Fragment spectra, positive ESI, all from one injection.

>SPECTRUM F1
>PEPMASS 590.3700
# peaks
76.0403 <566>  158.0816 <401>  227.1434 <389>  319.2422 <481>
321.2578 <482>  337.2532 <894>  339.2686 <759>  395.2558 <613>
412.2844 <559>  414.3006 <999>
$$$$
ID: Best ion formula, uncertain: C33H52NO8+. Another ion of the same compound would help confirm this. (p = 0.66). Retention 669 s.
Annotated peaks: 414.3006 = C26H40NO3+; 412.2844 = C26H38NO3+; 339.2686 = C24H35O+; 337.2532 = C24H33O+; 321.2578 = C24H33+; 319.2422 = C24H31+; 227.1434 = C16H19O+; 158.0816 = C7H12NO3+; 76.0403 = C2H6NO2+

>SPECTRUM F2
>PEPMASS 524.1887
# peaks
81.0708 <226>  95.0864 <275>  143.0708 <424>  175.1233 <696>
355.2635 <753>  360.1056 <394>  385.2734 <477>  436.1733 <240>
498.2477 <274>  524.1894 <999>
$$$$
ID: Small ions: 95.0864 C7H11+, 81.0708 C6H9+. Retention 671 s.

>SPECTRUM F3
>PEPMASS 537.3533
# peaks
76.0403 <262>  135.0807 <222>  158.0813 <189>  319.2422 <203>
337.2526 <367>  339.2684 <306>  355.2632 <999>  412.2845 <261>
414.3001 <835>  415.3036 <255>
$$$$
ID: [M+H]+ of C29H48N2O7; a weak lead is CC(CCC(=O)NCC(=O)O)C1CCC2C3C(O)CC4CC(NC(CO)C(=O)O)CCC4(C)C3CCC12C or something close to it. Likely class: Steroids and steroid derivatives. (p = 0.68). Retention 673 s.
Annotated peaks: 414.3001 = C26H40NO3+; 412.2845 = C26H38NO3+; 355.2632 = C24H35O2+; 339.2684 = C24H35O+; 158.0813 = C7H12NO3+; 135.0807 = C9H11O+; 76.0403 = C2H6NO2+

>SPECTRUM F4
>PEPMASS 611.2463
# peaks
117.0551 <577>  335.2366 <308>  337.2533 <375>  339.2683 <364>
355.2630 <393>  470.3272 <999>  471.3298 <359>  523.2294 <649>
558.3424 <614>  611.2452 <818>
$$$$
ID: Small ions: 117.0551 C5H9O3+. Retention 667 s.

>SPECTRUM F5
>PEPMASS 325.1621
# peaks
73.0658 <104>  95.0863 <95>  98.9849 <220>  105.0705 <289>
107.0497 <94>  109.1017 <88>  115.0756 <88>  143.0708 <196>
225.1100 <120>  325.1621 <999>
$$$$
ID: Small ions: 115.0756 C6H11O2+, 109.1017 C8H13+, 107.0497 C7H7O+, 105.0705 C8H9+, 95.0863 C7H11+. Retention 672 s.

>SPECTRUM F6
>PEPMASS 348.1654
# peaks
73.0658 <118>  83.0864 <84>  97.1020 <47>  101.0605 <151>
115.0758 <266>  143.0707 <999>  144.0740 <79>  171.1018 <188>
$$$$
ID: Ion C15H26NO8+, likely [M+NH4]+ of C15H22O8; structure open. (p = 0.78). Retention 665 s.
Annotated peaks: 171.1018 = C9H15O3+; 115.0758 = C6H11O2+; 101.0605 = C5H9O2+; 97.1020 = C7H13+; 83.0864 = C6H11+; 73.0658 = C4H9O+

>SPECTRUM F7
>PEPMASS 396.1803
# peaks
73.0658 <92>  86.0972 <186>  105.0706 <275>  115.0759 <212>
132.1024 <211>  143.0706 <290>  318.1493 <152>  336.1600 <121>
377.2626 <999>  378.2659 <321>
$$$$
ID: Best ion formula, uncertain: C23H26NO5+. (p = 0.59). Retention 670 s.
Annotated peaks: 336.1600 = C21H22NO3+ (C2H4O2 lost); 318.1493 = C21H20NO2+ (C2H6O3 lost); 132.1024 = C6H14NO2+; 115.0759 = C6H11O2+; 105.0706 = C8H9+; 86.0972 = C5H12N+; 73.0658 = C4H9O+

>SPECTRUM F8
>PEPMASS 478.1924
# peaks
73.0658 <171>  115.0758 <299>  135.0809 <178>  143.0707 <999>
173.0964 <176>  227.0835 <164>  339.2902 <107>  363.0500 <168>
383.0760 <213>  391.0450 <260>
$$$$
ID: Small ions: 135.0809 C9H11O+, 115.0758 C6H11O2+. Retention 666 s.

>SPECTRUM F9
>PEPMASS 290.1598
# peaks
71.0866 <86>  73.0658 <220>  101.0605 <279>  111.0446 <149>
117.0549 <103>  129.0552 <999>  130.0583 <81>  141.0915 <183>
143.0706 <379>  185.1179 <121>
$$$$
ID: Ion C13H24NO6+, likely [M+NH4]+ of C13H20O6; structure open. (p = 0.84). Retention 664 s.
Annotated peaks: 185.1179 = C10H17O3+; 141.0915 = C8H13O2+; 129.0552 = C6H9O3+; 117.0549 = C5H9O3+; 111.0446 = C6H7O2+; 101.0605 = C5H9O2+; 73.0658 = C4H9O+; 71.0866 = C5H11+

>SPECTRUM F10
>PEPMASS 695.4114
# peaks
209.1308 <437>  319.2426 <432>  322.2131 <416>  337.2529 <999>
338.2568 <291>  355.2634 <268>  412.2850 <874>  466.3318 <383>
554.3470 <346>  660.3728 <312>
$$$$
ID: Ion C36H59N2O11+, likely [M+NH4]+ of C36H55NO11; structure open. A better scan would help confirm this. (p = 0.80). Retention 664 s.
Annotated peaks: 554.3470 = C30H50O9+•; 466.3318 = C30H44NO3+; 412.2850 = C26H38NO3+; 355.2634 = C24H35O2+; 337.2529 = C24H33O+; 319.2426 = C24H31+

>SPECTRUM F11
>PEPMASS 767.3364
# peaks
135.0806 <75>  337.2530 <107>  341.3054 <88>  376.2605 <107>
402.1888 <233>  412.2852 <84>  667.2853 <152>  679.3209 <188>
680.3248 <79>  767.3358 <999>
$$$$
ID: Unknown. Retention 666 s.

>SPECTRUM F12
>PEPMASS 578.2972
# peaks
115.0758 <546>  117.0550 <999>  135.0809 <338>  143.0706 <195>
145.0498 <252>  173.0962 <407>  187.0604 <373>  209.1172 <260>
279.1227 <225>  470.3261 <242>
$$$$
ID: Small ions: 135.0809 C9H11O+, 117.0550 C5H9O3+, 115.0758 C6H11O2+. Ranked ion formulas (unconfirmed): C30H44NO10+, score 0.25. Retention 676 s.

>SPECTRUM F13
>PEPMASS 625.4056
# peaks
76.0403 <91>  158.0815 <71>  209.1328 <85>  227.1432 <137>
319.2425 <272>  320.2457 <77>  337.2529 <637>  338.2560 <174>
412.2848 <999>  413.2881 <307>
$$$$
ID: Ion C33H57N2O9+, likely [M+NH4]+ of C33H53NO9; structure open. (p = 0.82). Retention 670 s.
Possible structures for C33H53NO9 [M+NH4]+ (probability): CC(CCC(=O)NCC(=O)O)C1CCC2C3C(O)CC4CC(OC(=O)CCCCCC(=O)O)CCC4(C)C3CC(O)C12C (in silico) 0.21; something else 0.79
Annotated peaks: 412.2848 = C23H40O6+•; 337.2529 = C24H33O+; 319.2425 = C24H31+; 227.1432 = C16H19O+; 209.1328 = C16H17+; 158.0815 = C7H12NO3+; 76.0403 = C2H6NO2+

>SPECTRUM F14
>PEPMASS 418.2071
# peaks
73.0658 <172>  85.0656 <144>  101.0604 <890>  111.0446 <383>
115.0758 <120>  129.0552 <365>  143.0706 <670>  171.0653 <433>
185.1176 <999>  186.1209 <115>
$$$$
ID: Ranked ion formulas (unconfirmed): C19H32NO9+, score 0.82. Top candidate: [M+NH4]+ of C19H28O9. Assuming C19H32NO9+: peaks explained: 185.1176 C10H17O3+, 171.0653 C8H11O4+, 129.0552 C6H9O3+, 115.0758 C6H11O2+, 111.0446 C6H7O2+, 101.0604 C5H9O2+, 85.0656 C5H9O+, 73.0658 C4H9O+. Retention 671 s.

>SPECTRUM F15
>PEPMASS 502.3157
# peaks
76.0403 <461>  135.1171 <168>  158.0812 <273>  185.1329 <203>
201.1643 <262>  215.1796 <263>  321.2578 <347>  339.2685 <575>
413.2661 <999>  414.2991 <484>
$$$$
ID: Best ion formula, uncertain: C29H44NO6+. Another ion of the same compound would help confirm this. (p = 0.78). Retention 676 s.
Annotated peaks: 339.2685 = C24H35O+; 321.2578 = C24H33+; 215.1796 = C16H23+; 201.1643 = C15H21+; 185.1329 = C14H17+; 158.0812 = C7H12NO3+; 135.1171 = C10H15+; 76.0403 = C2H6NO2+

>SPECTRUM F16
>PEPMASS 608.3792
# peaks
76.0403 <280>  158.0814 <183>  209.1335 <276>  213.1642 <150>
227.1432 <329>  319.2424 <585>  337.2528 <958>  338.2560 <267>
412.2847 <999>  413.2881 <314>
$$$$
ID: Ion C33H54NO9+, likely [M+H]+ of C33H53NO9; structure open. (p = 0.82). Retention 669 s.
Possible structures for C33H53NO9 [M+H]+ (probability): CC(CCC(=O)NCC(=O)O)C1CCC2C3C(O)CC4CC(OC(=O)CCCCCC(=O)O)CCC4(C)C3CC(O)C12C (in silico) 0.12; CC(CCC(=O)NCC(=O)O)C1CCC2C3C(O)CC4CC(O)CCC4(C)C3CC(OC(=O)CCCCCC(=O)O)C12C (in silico) 0.03; something else 0.85
Annotated peaks: 412.2847 = C26H38NO3+; 337.2528 = C24H33O+; 319.2424 = C24H31+; 227.1432 = C16H19O+; 213.1642 = C16H21+; 209.1335 = C16H17+; 158.0814 = C7H12NO3+; 76.0403 = C2H6NO2+

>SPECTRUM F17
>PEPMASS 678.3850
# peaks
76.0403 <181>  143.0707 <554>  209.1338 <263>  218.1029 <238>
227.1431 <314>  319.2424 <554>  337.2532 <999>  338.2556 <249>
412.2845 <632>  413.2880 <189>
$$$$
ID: Best ion formula, uncertain: C36H56NO11+. (p = 0.82). Retention 665 s.
Annotated peaks: 412.2845 = C26H38NO3+; 337.2532 = C24H33O+; 319.2424 = C24H31+; 227.1431 = C16H19O+; 218.1029 = C9H16NO5+; 209.1338 = C16H17+; 76.0403 = C2H6NO2+

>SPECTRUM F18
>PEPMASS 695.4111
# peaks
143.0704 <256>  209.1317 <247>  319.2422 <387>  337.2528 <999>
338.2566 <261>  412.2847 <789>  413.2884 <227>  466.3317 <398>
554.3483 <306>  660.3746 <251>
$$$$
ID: Ion C36H59N2O11+, likely [M+NH4]+ of C36H55NO11; structure open. Likely class: Steroids and steroid derivatives. (p = 0.86). Retention 675 s.
Annotated peaks: 660.3746 = C36H54NO10+ (H2O + NH3 lost); 554.3483 = C33H48NO6+; 466.3317 = C30H44NO3+; 412.2847 = C26H38NO3+; 337.2528 = C24H33O+; 319.2422 = C24H31+

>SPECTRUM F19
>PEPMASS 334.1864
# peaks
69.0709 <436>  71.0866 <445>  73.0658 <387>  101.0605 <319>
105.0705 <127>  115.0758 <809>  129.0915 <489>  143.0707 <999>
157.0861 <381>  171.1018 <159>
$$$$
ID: Ion C15H28NO7+, likely [M+NH4]+ of C15H24O7; structure open. (p = 0.87). Retention 670 s.
Annotated peaks: 171.1018 = C9H15O3+; 157.0861 = C8H13O3+; 129.0915 = C7H13O2+; 115.0758 = C6H11O2+; 105.0705 = C8H9+; 101.0605 = C5H9O2+; 73.0658 = C4H9O+; 71.0866 = C5H11+; 69.0709 = C5H9+

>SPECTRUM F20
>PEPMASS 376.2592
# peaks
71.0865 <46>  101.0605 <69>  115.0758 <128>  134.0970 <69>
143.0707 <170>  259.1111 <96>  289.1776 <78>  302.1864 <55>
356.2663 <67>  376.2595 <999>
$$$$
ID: Best ion formula, uncertain: C21H34N3O3+. (p = 0.70). Retention 673 s.
Possible structures for C21H33N3O3 [M+H]+ (probability): CC(C)(C)C(=O)Nc1cc(NC(=O)C(C)(C)C)cc(NC(=O)C(C)(C)C)c1 0.36; something else 0.64
Annotated peaks: 376.2595 = C21H34N3O3+ (precursor); 302.1864 = C17H24N3O2+ (C4H10O lost); 134.0970 = C9H12N+; 115.0758 = C6H11O2+; 101.0605 = C5H9O2+; 71.0865 = C5H11+

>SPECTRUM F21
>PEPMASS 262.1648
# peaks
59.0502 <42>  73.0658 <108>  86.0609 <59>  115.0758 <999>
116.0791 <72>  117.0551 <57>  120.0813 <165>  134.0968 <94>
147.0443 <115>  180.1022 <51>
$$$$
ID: Ion C12H24NO5+, likely [M+NH4]+ of C12H20O5; structure open. (p = 0.84). Retention 673 s.
Annotated peaks: 180.1022 = C10H14NO2+ (C2H10O3 lost); 117.0551 = C5H9O3+; 115.0758 = C6H11O2+; 73.0658 = C4H9O+; 59.0502 = C3H7O+

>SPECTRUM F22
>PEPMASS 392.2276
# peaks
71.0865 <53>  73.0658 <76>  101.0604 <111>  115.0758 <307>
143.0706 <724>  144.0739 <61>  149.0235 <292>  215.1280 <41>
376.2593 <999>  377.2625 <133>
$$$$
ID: Ion C18H34NO8+, likely [M+NH4]+ of C18H30O8; structure open. (p = 0.95). Retention 676 s.
Annotated peaks: 215.1280 = C11H19O4+; 149.0235 = C8H5O3+; 115.0758 = C6H11O2+; 101.0604 = C5H9O2+; 73.0658 = C4H9O+; 71.0865 = C5H11+

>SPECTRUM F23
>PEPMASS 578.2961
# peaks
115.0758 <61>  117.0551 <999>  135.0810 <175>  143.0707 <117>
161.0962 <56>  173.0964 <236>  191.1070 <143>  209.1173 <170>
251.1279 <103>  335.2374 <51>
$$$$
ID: Ranked ion formulas (unconfirmed): C30H44NO10+, score 0.70. Assuming C30H44NO10+: assigned ions: 335.2374 C24H31O+, 251.1279 C14H19O4+, 209.1173 C12H17O3+, 191.1070 C12H15O2+, 173.0964 C12H13O+, 161.0962 C11H13O+, 135.0810 C9H11O+, 117.0551 C5H9O3+, 115.0758 C6H11O2+. Retention 665 s.

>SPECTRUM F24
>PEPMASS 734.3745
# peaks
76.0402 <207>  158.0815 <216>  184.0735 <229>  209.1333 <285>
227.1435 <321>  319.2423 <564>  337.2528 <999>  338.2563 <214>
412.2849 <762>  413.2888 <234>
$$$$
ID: Small ions: 158.0815 C7H12NO3+, 76.0402 C2H6NO2+. Retention 667 s.

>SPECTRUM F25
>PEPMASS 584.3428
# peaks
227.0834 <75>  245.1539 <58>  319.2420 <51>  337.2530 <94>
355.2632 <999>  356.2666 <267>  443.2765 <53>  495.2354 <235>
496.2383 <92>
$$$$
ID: Best ion formula, uncertain: C30H50NO10+. (p = 0.50). Retention 673 s.
Annotated peaks: 355.2632 = C24H35O2+; 319.2420 = C24H31+; 245.1539 = C16H21O2+

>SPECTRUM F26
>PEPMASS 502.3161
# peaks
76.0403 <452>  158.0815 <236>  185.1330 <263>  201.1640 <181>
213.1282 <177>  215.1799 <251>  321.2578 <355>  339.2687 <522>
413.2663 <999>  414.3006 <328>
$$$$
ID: Best ion formula, uncertain: C29H44NO6+. Another ion of the same compound would help confirm this. (p = 0.77). Retention 665 s.
Annotated peaks: 414.3006 = C26H40NO3+ (C3H4O3 lost); 339.2687 = C24H35O+; 321.2578 = C24H33+; 215.1799 = C16H23+; 213.1282 = C15H17O+; 201.1640 = C15H21+; 185.1330 = C14H17+; 158.0815 = C7H12NO3+; 76.0403 = C2H6NO2+

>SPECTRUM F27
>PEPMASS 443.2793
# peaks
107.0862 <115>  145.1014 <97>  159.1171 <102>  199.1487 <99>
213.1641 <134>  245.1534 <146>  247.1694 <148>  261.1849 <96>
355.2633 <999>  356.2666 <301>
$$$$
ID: Best ion formula, uncertain: C27H39O5+. (p = 0.54). Retention 667 s.
Possible structures for C27H42O7 [M+H-2H2O]+ (probability): CC(=O)C(=O)OC1CCC2(C)C(C1)CC(O)C1C2CC(O)C2(C)C(C(C)CCC(=O)O)CCC12 0.23; COC(=O)CCC(C)C1CCC2C3C(OC=O)CC4CC(O)CCC4(C)C3CC(OC=O)C12C 0.04; something else 0.73
Annotated peaks: 355.2633 = C24H35O2+ (C3H4O3 lost); 261.1849 = C17H25O2+; 247.1694 = C16H23O2+; 245.1534 = C16H21O2+; 213.1641 = C16H21+; 199.1487 = C15H19+; 159.1171 = C12H15+; 145.1014 = C11H13+; 107.0862 = C8H11+

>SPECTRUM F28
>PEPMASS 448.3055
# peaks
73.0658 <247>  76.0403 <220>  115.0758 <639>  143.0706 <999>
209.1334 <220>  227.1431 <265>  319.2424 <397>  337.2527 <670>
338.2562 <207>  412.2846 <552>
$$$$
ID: [M+H-H2O]+ of C26H43NO6; a weak lead is glycocholic acid, CC(CCC(=O)NCC(=O)O)C1CCC2C3C(O)CC4CC(O)CCC4(C)C3CC(O)C12C or something close to it. (p = 0.65). Retention 670 s.
Annotated peaks: 412.2846 = C26H38NO3+ (2 H2O lost); 337.2527 = C24H33O+; 319.2424 = C24H31+; 227.1431 = C16H19O+; 209.1334 = C16H17+; 115.0758 = C6H11O2+; 76.0403 = C2H6NO2+; 73.0658 = C4H9O+

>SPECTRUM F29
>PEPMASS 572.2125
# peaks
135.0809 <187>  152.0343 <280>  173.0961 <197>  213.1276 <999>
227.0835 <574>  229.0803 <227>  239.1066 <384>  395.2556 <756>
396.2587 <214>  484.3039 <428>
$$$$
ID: Small ions: 135.0809 C9H11O+. Retention 674 s.

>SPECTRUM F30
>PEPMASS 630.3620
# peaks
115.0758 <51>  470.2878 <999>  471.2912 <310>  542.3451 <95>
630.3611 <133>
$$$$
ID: Ion C33H53NNaO9+, likely [M+Na]+ of C33H53NO9; structure open. Another ion of the same compound would help confirm this. (p = 0.77). Retention 670 s.
Annotated peaks: 630.3611 = C33H53NNaO9+ (precursor); 470.2878 = C26H41NNaO5+; 115.0758 = C6H11O2+

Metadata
Organism: Fusarium fujikuroi
Mass spectrometer: Q Exactive
Sample metadata: medium: high-nitrogen ICI medium (60 mM NH4NO3); treatment: conditioned medium of R. solanacearum GMI1000 (ralsolamycin producer); material: culture extract
Project: Fusarium
